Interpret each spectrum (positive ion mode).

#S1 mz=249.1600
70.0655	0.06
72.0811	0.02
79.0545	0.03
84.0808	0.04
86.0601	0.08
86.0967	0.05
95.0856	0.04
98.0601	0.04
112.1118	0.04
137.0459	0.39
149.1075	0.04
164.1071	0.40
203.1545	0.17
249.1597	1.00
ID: Tentative composition C14H21N2O2+. Retention time: 2.9 min.
Peak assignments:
- 249.1597 C14H21N2O2+ (precursor)
- 203.1545 C13H19N2+ (CH2O2 lost)
- 164.1071 C10H14NO+ (C4H7NO lost)
- 149.1075 C9H13N2+
- 112.1118 C7H14N+
- 98.0601 C5H8NO+
- 95.0856 C7H11+
- 86.0967 C5H12N+
- 86.0601 C4H8NO+
- 84.0808 C5H10N+
- 79.0545 C6H7+
- 72.0811 C4H10N+
- 70.0655 C4H8N+

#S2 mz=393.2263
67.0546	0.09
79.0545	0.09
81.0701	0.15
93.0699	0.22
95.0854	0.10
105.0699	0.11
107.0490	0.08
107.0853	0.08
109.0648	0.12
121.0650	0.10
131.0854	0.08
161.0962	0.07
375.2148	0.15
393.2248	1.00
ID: Neutral losses: H2O to 375.2148. Low-mass fragments fit 131.0854 C10H11+, 121.0650 C8H9O+, 109.0648 C7H9O+, 107.0853 C8H11+, 107.0490 C7H7O+, 105.0699 C8H9+, 95.0854 C7H11+, 93.0699 C7H9+, 81.0701 C6H9+, 79.0545 C6H7+, 67.0546 C5H7+. Retention time: 4.6 min.

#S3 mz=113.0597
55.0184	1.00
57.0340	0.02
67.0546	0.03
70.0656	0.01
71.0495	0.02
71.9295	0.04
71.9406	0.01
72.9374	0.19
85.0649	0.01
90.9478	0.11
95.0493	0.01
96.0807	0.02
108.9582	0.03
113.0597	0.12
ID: Composition C6H9O2+; not identified further. This scan alone may not settle the call. Retention time: 3.6 min.
Possible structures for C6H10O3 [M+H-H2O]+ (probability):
- 2-hydroxypropyl prop-2-enoate, C=CC(=O)OCC(C)O, p=8%
- 3-hydroxypropyl prop-2-enoate, C=CC(=O)OCCCO, p=3%
- other, p=89%
Peak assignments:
- 113.0597 C6H9O2+ (precursor)
- 55.0184 C3H3O+ (C3H6O lost)

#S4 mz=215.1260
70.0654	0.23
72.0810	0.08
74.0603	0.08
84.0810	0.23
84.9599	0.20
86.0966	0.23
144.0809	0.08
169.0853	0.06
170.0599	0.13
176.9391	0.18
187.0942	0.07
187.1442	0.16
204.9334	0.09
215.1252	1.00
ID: Likely inorganic or metal-containing ion. This scan alone may not settle the call. Retention time: 1.9 min.

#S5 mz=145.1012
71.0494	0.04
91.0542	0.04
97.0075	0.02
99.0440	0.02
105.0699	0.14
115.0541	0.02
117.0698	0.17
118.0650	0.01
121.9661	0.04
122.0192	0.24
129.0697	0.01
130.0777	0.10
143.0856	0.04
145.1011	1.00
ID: Composition C11H13+; not identified further. Retention time: 3.8 min.
Possible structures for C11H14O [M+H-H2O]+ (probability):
- 4-methyl-1,2,3,4-tetrahydronaphthalen-1-ol, CC1CCC(O)c2ccccc21, p=7%
- 1-methyl-3,4-dihydro-2H-naphthalen-1-ol, CC1(O)CCCc2ccccc21, p=7%
- 2,2-dimethyl-1,3-dihydroinden-1-ol, CC1(C)Cc2ccccc2C1O, p=3%
- other, p=83%
Peak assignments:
- 145.1011 C11H13+ (precursor)
- 130.0777 C10H10+•
- 129.0697 C10H9+ (CH4 lost)
- 117.0698 C9H9+ (C2H4 lost)
- 115.0541 C9H7+ (C2H6 lost)
- 105.0699 C8H9+ (C3H4 lost)
- 91.0542 C7H7+ (C4H6 lost)

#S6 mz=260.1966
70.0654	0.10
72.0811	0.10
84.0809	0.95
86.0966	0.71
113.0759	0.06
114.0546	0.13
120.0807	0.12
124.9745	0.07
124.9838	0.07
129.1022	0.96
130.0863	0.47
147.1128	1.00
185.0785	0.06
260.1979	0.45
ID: C12H26N3O3+; most likely C12H25N3O3 as [M+H]+. No structure assigned. Retention time: 1.9 min.
Possible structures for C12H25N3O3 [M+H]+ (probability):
- isoleucyl-lysine, CCC(C)C(N)C(=O)NC(CCCCN)C(=O)O, p=20%
- leucyllysine, CC(C)CC(N)C(=O)NC(CCCCN)C(=O)O, p=12%
- other, p=68%
Peak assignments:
- 260.1979 C12H26N3O3+ (precursor)
- 147.1128 C6H15N2O2+
- 130.0863 C6H12NO2+
- 129.1022 C6H13N2O+
- 120.0807 C8H10N+
- 114.0546 C5H8NO2+
- 86.0966 C5H12N+
- 84.0809 C5H10N+
- 72.0811 C4H10N+
- 70.0654 C4H8N+

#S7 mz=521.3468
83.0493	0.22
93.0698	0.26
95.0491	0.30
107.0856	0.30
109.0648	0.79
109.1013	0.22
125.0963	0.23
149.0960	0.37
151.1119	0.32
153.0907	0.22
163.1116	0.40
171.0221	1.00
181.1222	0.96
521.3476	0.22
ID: Low-mass fragments fit 163.1116 C11H15O+, 151.1119 C10H15O+, 149.0960 C10H13O+, 125.0963 C8H13O+, 109.1013 C8H13+, 109.0648 C7H9O+, 107.0856 C8H11+, 95.0491 C6H7O+, 93.0698 C7H9+, 83.0493 C5H7O+. Retention time: 4.0 min.

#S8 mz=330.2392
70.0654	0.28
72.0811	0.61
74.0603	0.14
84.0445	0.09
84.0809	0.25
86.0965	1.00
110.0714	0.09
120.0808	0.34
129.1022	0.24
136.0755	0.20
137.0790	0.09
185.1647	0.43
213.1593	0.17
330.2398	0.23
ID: C16H32N3O4+; most likely C16H31N3O4 as [M+H]+. No structure assigned. Retention time: 2.5 min.
Possible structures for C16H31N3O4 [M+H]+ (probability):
- Leu-Val-Val, CC(C)CC(N)C(=O)NC(C(=O)NC(C(=O)O)C(C)C)C(C)C, p=11%
- Ile-Val-Val, CCC(C)C(N)C(=O)NC(C(=O)NC(C(=O)O)C(C)C)C(C)C, p=5%
- Val-Ile-Val, CCC(C)C(NC(=O)C(N)C(C)C)C(=O)NC(C(=O)O)C(C)C, p=5%
- Val-Leu-Val, CC(C)CC(NC(=O)C(N)C(C)C)C(=O)NC(C(=O)O)C(C)C, p=3%
- other, p=76%
Peak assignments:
- 330.2398 C16H32N3O4+ (precursor)
- 213.1593 C11H21N2O2+
- 185.1647 C10H21N2O+
- 136.0755 C8H10NO+
- 129.1022 C6H13N2O+
- 120.0808 C8H10N+
- 110.0714 C5H8N3+
- 86.0965 C5H12N+
- 84.0809 C5H10N+
- 84.0445 C4H6NO+
- 74.0603 C3H8NO+
- 72.0811 C4H10N+
- 70.0654 C4H8N+

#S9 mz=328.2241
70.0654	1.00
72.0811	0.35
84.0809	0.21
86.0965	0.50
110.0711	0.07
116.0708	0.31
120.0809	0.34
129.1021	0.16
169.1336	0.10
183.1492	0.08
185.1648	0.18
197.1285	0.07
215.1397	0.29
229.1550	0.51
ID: C16H30N3O4+; most likely C16H29N3O4 as [M+H]+. No structure assigned. Retention time: 2.2 min.
Possible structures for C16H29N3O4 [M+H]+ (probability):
- Diprotin B, CC(C)CC(NC(=O)C1CCCN1C(=O)C(N)C(C)C)C(=O)O, p=18%
- CCC(C)C(NC(=O)C1CCCN1C(=O)C(N)C(C)C)C(=O)O, p=13%
- other, p=69%
Peak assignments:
- 229.1550 C11H21N2O3+ (C5H9NO lost)
- 215.1397 C10H19N2O3+
- 197.1285 C10H17N2O2+
- 185.1648 C10H21N2O+
- 183.1492 C10H19N2O+
- 169.1336 C9H17N2O+
- 129.1021 C6H13N2O+
- 120.0809 C8H10N+
- 116.0708 C5H10NO2+
- 110.0711 C5H8N3+
- 86.0965 C5H12N+
- 84.0809 C5H10N+
- 72.0811 C4H10N+
- 70.0654 C4H8N+

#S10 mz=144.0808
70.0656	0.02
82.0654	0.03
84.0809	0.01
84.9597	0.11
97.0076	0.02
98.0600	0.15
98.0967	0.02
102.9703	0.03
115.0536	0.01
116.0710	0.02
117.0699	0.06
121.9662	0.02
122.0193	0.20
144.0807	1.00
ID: Composition C10H10N+; not identified further. This scan alone may not settle the call. Retention time: 1.2 min.

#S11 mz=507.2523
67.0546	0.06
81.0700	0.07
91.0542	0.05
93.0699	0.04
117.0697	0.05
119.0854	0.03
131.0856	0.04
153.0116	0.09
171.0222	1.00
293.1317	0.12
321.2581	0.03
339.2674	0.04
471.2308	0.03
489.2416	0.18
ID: Tentative composition C26H39N2O6S+. Retention time: 4.5 min.
Peak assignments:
- 489.2416 C26H37N2O5S+ (H2O lost)
- 293.1317 C15H21N2O2S+
- 153.0116 C6H5N2OS+
- 131.0856 C10H11+
- 117.0697 C9H9+
- 93.0699 C7H9+
- 91.0542 C7H7+
- 81.0700 C6H9+
- 67.0546 C5H7+

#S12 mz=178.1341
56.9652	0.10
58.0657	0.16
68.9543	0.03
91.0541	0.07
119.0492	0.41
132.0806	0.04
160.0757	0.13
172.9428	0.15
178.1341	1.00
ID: Tentative composition C10H16N3+. This scan alone may not settle the call. Retention time: 1.8 min.

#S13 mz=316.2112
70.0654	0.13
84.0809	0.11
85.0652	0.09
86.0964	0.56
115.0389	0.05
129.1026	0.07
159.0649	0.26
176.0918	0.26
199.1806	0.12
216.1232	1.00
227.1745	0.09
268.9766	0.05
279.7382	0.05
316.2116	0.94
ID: [M+H]+ of C16H29NO5; best candidate, uncertain: COC(=O)CCC(=O)OCCN1C(C)(C)CC(O)CC1(C)C. Retention time: 1.5 min.
Possible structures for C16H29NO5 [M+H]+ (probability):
- COC(=O)CCC(=O)OCCN1C(C)(C)CC(O)CC1(C)C, p=55%
- C=C(CC(=O)OC)OOCCN1C(C)(C)CC(O)CC1(C)C, p=4%
- other, p=41%
Peak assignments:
- 316.2116 C16H30NO5+ (precursor)
- 216.1232 C10H18NO4+
- 176.0918 C7H14NO4+
- 159.0649 C7H11O4+
- 115.0389 C5H7O3+
- 86.0964 C5H12N+
- 85.0652 C5H9O+
- 84.0809 C5H10N+
- 70.0654 C4H8N+

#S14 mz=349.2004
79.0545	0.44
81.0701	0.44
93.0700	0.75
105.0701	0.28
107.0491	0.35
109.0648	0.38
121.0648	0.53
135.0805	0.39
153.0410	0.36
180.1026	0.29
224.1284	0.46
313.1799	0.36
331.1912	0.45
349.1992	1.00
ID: C20H29O5+; most likely C20H28O5 as [M+H]+. No structure assigned. Retention time: 4.3 min.
Peak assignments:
- 349.1992 C20H29O5+ (precursor)
- 331.1912 C20H27O4+ (H2O lost)
- 313.1799 C20H25O3+ (2 H2O lost)
- 135.0805 C9H11O+
- 121.0648 C8H9O+
- 109.0648 C7H9O+
- 107.0491 C7H7O+
- 105.0701 C8H9+
- 93.0700 C7H9+
- 81.0701 C6H9+
- 79.0545 C6H7+

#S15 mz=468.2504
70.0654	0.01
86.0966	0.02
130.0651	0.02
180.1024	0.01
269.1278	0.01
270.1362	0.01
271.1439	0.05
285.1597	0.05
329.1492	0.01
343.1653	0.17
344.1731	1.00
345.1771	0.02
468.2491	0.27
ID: Formula candidates: C26H34N3O5+, score 0.18. Retention time: 3.6 min.

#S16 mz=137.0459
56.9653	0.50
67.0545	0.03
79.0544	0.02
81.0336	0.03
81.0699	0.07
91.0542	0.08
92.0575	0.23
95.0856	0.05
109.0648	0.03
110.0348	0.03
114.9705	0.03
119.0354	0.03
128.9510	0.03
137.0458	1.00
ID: Composition C5H5N4O+; not identified further. This scan alone may not settle the call. Retention time: 1.5 min.

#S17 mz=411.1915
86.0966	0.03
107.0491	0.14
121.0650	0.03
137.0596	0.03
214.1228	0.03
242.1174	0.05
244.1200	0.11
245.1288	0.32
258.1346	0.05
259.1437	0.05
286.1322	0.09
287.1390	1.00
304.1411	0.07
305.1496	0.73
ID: [M+H]+ of C23H26N2O5; best candidate, uncertain: COc1cc(C=CC(=O)NCCCCNC(=O)C=Cc2ccc(O)cc2)ccc1O. Likely class: Cinnamic acids and derivatives. This scan alone may not settle the call. Retention time: 4.1 min.
Possible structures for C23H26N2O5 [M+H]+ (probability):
- COc1cc(C=CC(=O)NCCCCNC(=O)C=Cc2ccc(O)cc2)ccc1O, p=64%
- Coumaroyl feruloylputrescine, COc1cc(C=CC(=O)N(CCCCN)C(=O)C=Cc2ccc(O)cc2)ccc1O, p=3%
- other, p=33%
Peak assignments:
- 305.1496 C16H21N2O4+
- 287.1390 C16H19N2O3+
- 259.1437 C15H19N2O2+
- 258.1346 C12H20NO5+
- 245.1288 C14H17N2O2+
- 244.1200 C14H16N2O2+•
- 242.1174 C15H16NO2+
- 107.0491 C7H7O+

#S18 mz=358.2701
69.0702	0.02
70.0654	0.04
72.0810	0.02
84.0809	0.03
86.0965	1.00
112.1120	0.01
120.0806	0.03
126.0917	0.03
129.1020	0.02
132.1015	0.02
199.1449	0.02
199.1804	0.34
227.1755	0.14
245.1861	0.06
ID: C18H36N3O4+; most likely C18H35N3O4 as [M+H]+. No structure assigned. Retention time: 3.2 min.
Possible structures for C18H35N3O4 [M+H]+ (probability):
- Leu-leu-leu, CC(C)CC(N)C(=O)NC(CC(C)C)C(=O)NC(CC(C)C)C(=O)O, p=15%
- Ile-Ile-Ile, CCC(C)C(N)C(=O)NC(C(=O)NC(C(=O)O)C(C)CC)C(C)CC, p=4%
- other, p=81%
Peak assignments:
- 245.1861 C12H25N2O3+
- 227.1755 C12H23N2O2+
- 199.1804 C11H23N2O+
- 86.0965 C5H12N+
- 70.0654 C4H8N+

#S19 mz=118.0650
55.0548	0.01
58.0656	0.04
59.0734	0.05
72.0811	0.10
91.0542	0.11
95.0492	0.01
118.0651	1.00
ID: Composition C8H8N+; not identified further. Retention time: 3.0 min.

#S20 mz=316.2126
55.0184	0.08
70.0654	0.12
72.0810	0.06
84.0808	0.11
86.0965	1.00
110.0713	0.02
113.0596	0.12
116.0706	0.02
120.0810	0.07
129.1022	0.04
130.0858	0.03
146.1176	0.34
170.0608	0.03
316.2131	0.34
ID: C16H30NO5+; most likely C16H29NO5 as [M+H]+. No structure assigned. This scan alone may not settle the call. Retention time: 3.1 min.
Possible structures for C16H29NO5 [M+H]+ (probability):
- CC(C)CC(NC(=O)CCCCCCCCC(=O)O)C(=O)O (in silico), p=8%
- CCC(C)C(NC(=O)CCCCCCCCC(=O)O)C(=O)O (in silico), p=4%
- other, p=88%
Peak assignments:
- 316.2131 C16H30NO5+ (precursor)
- 146.1176 C7H16NO2+
- 120.0810 C8H10N+
- 113.0596 C6H9O2+
- 86.0965 C5H12N+
- 84.0808 C5H10N+
- 72.0810 C4H10N+
- 70.0654 C4H8N+
- 55.0184 C3H3O+

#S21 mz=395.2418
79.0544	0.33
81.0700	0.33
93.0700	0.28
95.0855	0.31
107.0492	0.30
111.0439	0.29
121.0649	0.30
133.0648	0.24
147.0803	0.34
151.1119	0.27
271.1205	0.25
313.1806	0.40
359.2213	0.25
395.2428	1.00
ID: Tentative composition C22H35O6+. Retention time: 4.5 min.
Peak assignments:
- 395.2428 C22H35O6+ (precursor)
- 359.2213 C22H31O4+ (2 H2O lost)
- 313.1806 C20H25O3+ (C2H10O3 lost)
- 151.1119 C10H15O+
- 147.0803 C10H11O+
- 133.0648 C9H9O+
- 121.0649 C8H9O+
- 111.0439 C6H7O2+
- 107.0492 C7H7O+
- 95.0855 C7H11+
- 93.0700 C7H9+
- 81.0700 C6H9+
- 79.0544 C6H7+

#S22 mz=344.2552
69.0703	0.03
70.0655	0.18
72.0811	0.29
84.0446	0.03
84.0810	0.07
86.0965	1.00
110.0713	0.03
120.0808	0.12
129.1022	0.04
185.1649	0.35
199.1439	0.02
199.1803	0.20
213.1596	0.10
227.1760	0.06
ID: [M+H]+ of C17H33N3O4; a weak lead is Val-Leu-Ile, CCC(C)C(NC(=O)C(CC(C)C)NC(=O)C(N)C(C)C)C(=O)O or something close to it. Retention time: 2.8 min.
Possible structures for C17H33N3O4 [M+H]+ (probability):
- Val-Ile-Ile, CCC(C)C(NC(=O)C(NC(=O)C(N)C(C)C)C(C)CC)C(=O)O, p=6%
- Val-Ile-Leu, CCC(C)C(NC(=O)C(N)C(C)C)C(=O)NC(CC(C)C)C(=O)O, p=4%
- Val-Leu-Ile, CCC(C)C(NC(=O)C(CC(C)C)NC(=O)C(N)C(C)C)C(=O)O, p=3%
- other, p=87%
Peak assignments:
- 227.1760 C12H23N2O2+
- 213.1596 C11H21N2O2+
- 199.1803 C11H23N2O+
- 185.1649 C10H21N2O+
- 129.1022 C6H13N2O+
- 120.0808 C8H10N+
- 86.0965 C5H12N+
- 84.0810 C5H10N+
- 72.0811 C4H10N+
- 70.0655 C4H8N+

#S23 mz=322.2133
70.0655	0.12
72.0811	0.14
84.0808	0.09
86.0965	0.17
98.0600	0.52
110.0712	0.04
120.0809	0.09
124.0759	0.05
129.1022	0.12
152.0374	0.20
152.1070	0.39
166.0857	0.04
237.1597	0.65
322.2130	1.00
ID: Tentative composition C17H28N3O3+. Retention time: 2.5 min.
Peak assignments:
- 322.2130 C17H28N3O3+ (precursor)
- 237.1597 C13H21N2O2+ (C4H7NO lost)
- 166.0857 C9H12NO2+
- 152.1070 C9H14NO+
- 129.1022 C6H13N2O+
- 124.0759 C7H10NO+
- 120.0809 C8H10N+
- 110.0712 C5H8N3+
- 98.0600 C5H8NO+
- 86.0965 C5H12N+
- 84.0808 C5H10N+
- 72.0811 C4H10N+
- 70.0655 C4H8N+

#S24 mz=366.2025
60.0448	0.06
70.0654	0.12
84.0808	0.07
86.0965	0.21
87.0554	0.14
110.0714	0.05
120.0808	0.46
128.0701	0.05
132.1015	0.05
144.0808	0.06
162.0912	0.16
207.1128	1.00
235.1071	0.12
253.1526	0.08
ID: C18H28N3O5+; most likely C18H27N3O5 as [M+H]+. No structure assigned. Retention time: 3.0 min.
Possible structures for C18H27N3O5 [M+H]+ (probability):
- Ser-Phe-Leu, CC(C)CC(NC(=O)C(Cc1ccccc1)NC(=O)C(N)CO)C(=O)O, p=20%
- Ser-Phe-Ile, CCC(C)C(NC(=O)C(Cc1ccccc1)NC(=O)C(N)CO)C(=O)O, p=14%
- other, p=66%
Peak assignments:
- 235.1071 C12H15N2O3+
- 207.1128 C11H15N2O2+
- 162.0912 C10H12NO+
- 144.0808 C10H10N+
- 132.1015 C6H14NO2+
- 128.0701 C6H10NO2+
- 120.0808 C8H10N+
- 110.0714 C5H8N3+
- 87.0554 C3H7N2O+
- 86.0965 C5H12N+
- 84.0808 C5H10N+
- 70.0654 C4H8N+
- 60.0448 C2H6NO+

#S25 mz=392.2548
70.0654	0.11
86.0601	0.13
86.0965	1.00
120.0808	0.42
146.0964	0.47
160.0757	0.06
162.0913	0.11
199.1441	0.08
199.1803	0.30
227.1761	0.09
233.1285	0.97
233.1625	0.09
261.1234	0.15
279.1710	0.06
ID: C21H34N3O4+; most likely C21H33N3O4 as [M+H]+. No structure assigned. Retention time: 3.4 min.
Possible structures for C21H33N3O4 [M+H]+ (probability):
- Leu-Leu-Phe, CC(C)CC(N)C(=O)NC(CC(C)C)C(=O)NC(Cc1ccccc1)C(=O)O, p=23%
- Ile-Leu-Phe, CCC(C)C(N)C(=O)NC(CC(C)C)C(=O)NC(Cc1ccccc1)C(=O)O, p=6%
- Leu-Phe-Leu, CC(C)CC(N)C(=O)NC(Cc1ccccc1)C(=O)NC(CC(C)C)C(=O)O, p=6%
- Leu-Ile-Phe, CCC(C)C(NC(=O)C(N)CC(C)C)C(=O)NC(Cc1ccccc1)C(=O)O, p=6%
- Ile-Phe-Leu, CCC(C)C(N)C(=O)NC(Cc1ccccc1)C(=O)NC(CC(C)C)C(=O)O, p=4%
- other, p=55%
Peak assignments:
- 279.1710 C15H23N2O3+
- 261.1234 C14H17N2O3+
- 233.1285 C13H17N2O2+
- 227.1761 C12H23N2O2+
- 199.1803 C11H23N2O+
- 199.1441 C10H19N2O2+
- 162.0913 C10H12NO+
- 160.0757 C10H10NO+
- 146.0964 C10H12N+
- 120.0808 C8H10N+
- 86.0965 C5H12N+
- 86.0601 C4H8NO+
- 70.0654 C4H8N+

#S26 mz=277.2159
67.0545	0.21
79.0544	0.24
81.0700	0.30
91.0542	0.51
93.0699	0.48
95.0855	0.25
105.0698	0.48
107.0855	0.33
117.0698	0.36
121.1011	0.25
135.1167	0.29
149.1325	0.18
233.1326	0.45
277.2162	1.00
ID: Low-mass fragments fit 149.1325 C11H17+, 135.1167 C10H15+, 117.0698 C9H9+, 107.0855 C8H11+, 105.0698 C8H9+, 95.0855 C7H11+, 93.0699 C7H9+, 91.0542 C7H7+, 81.0700 C6H9+, 79.0544 C6H7+, 67.0545 C5H7+. Often a marker: 91.0542 (benzyl or tropylium); isomers are possible. Retention time: 4.4 min.

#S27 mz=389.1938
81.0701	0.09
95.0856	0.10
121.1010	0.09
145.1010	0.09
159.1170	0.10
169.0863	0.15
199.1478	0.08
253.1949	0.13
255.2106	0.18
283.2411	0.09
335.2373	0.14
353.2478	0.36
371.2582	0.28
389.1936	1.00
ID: Tentative composition C20H30NaO6+. Retention time: 4.3 min.
Peak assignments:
- 389.1936 C20H30NaO6+ (precursor)
- 253.1949 C19H25+
- 199.1478 C15H19+
- 169.0863 C9H13O3+
- 159.1170 C12H15+
- 145.1010 C11H13+
- 95.0856 C7H11+
- 81.0701 C6H9+

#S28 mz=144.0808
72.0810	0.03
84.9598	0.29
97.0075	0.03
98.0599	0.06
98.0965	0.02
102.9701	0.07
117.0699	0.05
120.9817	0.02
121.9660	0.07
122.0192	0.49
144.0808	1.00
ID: Composition C10H10N+; not identified further. This scan alone may not settle the call. Retention time: 1.6 min.

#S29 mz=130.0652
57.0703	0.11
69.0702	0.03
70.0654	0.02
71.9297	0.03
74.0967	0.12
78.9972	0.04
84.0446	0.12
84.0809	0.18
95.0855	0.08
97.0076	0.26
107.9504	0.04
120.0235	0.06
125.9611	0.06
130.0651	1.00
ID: Tentative composition C9H8N+. Retention time: 1.2 min.

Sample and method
Source given for the study: environmental samples
Acquired on: Q Exactive
Sample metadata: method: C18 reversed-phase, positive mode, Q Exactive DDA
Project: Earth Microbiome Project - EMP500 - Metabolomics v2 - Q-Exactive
